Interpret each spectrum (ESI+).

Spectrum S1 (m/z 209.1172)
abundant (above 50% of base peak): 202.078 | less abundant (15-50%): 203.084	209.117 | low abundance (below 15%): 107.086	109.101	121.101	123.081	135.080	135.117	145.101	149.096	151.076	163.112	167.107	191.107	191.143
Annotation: Ion formula C12H17O3+; adduct and structure open. Some main peaks are unassigned, so the spectrum may be mixed. Elutes at 6.1 min.

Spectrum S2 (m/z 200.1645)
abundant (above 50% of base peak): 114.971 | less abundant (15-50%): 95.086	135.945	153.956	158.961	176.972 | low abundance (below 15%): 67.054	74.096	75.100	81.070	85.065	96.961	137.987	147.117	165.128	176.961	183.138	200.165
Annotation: Best ion formula, uncertain: C11H22NO2+. This spectrum alone may not be enough to confirm it. Some main peaks are unassigned, so the spectrum may be mixed. Elutes at 5.9 min.

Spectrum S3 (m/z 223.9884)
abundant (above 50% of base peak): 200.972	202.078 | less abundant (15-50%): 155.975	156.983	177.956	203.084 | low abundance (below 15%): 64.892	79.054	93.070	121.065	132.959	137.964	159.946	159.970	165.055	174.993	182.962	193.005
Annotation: Likely metal adduct ion. Confidence 0.80. Elutes at 5.9 min.

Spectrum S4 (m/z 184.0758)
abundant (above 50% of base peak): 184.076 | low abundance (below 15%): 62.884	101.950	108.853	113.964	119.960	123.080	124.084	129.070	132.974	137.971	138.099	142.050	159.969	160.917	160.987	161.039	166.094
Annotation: Likely inorganic or metal-containing ion. A better scan would help confirm this. Confidence 0.78. Elutes at 6.1 min.

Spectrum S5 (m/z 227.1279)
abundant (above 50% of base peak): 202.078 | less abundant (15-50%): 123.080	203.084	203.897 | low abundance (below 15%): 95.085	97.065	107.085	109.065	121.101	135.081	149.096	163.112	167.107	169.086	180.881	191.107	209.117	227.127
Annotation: C12H19O4+; most likely C12H18O4 as [M+H]+. No structure assigned. Some main peaks are unassigned, so the spectrum may be mixed. Elutes at 6.1 min.

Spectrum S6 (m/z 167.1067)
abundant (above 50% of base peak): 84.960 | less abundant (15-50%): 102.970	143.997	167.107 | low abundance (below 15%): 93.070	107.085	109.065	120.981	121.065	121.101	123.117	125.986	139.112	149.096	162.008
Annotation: Best ion formula, uncertain: C10H15O2+. Some main peaks are unassigned, so the spectrum may be mixed. Elutes at 6.1 min.

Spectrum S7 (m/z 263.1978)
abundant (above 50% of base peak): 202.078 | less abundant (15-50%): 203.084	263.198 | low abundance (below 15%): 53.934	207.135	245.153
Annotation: Ion formula C13H23N6+; adduct and structure open. A better scan would help confirm this. Some main peaks are unassigned, so the spectrum may be mixed. Elutes at 5.9 min.

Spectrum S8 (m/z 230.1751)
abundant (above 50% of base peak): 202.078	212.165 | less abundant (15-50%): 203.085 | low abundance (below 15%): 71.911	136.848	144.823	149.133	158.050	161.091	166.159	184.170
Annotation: Best ion formula, uncertain: C12H24NO3+. Some main peaks are unassigned, so the spectrum may be mixed. Elutes at 6.1 min.

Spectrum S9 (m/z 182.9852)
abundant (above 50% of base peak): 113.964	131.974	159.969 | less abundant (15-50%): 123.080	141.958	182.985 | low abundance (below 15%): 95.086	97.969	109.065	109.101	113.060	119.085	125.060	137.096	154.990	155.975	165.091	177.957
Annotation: Likely iron adduct ion: FeC5H7N2O2+. A better scan would help confirm this. Confidence 0.92. Elutes at 6.0 min.

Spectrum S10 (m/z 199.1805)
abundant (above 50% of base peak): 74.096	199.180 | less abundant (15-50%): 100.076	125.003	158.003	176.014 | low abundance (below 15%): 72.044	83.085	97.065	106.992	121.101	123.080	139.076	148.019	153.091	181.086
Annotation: Tentatively 3-cyclohexyl-1,1-diethylurea, CCN(CC)C(=O)NC1CCCCC1 or a related isomer (C11H22N2O, [M+H]+). Likely class: Organic carbonic acids and derivatives. Confidence 0.50. Elutes at 6.1 min.
Ranked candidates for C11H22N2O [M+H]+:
- 47% 3-cyclohexyl-1,1-diethylurea, CCN(CC)C(=O)NC1CCCCC1
- 53% not listed
Peak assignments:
- 199.180 precursor
- 121.101 C9H13+ loss of C2H10N2O
- 100.076 C5H10NO+ loss of C6H13N
- 83.085 C6H11+
- 74.096 C4H12N+

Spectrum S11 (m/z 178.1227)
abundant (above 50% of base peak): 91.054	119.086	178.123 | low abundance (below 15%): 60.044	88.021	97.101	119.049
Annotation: [M+H]+ of C11H15NO; best candidate, uncertain: CC(=O)NC(C)Cc1ccccc1. Likely class: Benzene and substituted derivatives. Confidence 0.57. Elutes at 6.1 min.
Ranked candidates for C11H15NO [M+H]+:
- 57% CC(=O)NC(C)Cc1ccccc1
- 43% not listed
Peak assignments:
- 178.123 precursor
- 119.086 C9H11+ loss of C2H5NO
- 119.049 C8H7O+ loss of C3H9N
- 97.101 C7H13+ loss of C4H3NO
- 91.054 C7H7+ loss of C4H9NO
- 60.044 C2H6NO+

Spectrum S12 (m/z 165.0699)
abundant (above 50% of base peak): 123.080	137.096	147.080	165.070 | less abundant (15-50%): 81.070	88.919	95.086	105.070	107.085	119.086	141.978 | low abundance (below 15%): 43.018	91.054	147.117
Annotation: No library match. No formula scored well. Fragments with one fitting formula: 43.018 C2H3O+. Elutes at 5.9 min.

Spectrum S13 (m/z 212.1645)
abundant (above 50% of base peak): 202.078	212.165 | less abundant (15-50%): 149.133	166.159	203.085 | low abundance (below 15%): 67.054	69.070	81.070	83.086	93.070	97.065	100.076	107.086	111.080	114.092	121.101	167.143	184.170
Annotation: Best ion formula, uncertain: C12H22NO2+. Elutes at 6.1 min.

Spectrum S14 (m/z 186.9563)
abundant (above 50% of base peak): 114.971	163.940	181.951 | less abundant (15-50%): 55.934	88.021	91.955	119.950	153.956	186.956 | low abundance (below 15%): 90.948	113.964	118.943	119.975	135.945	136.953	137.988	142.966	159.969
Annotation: Likely inorganic or metal-containing ion. Confidence 0.80. Elutes at 6.1 min.

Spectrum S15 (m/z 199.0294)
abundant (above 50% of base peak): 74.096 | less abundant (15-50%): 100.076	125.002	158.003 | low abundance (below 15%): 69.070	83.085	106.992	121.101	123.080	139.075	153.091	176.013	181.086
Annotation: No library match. No formula scored well. Elutes at 6.0 min.

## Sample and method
Instrument: Orbitrap Exploris 480
Run details: method: Pos mode, MS2, Orbitrap Exploris 480, C18; run type: blank
Data set: DOM Interlab Ring Trial LCMS - Lab 26
MassIVE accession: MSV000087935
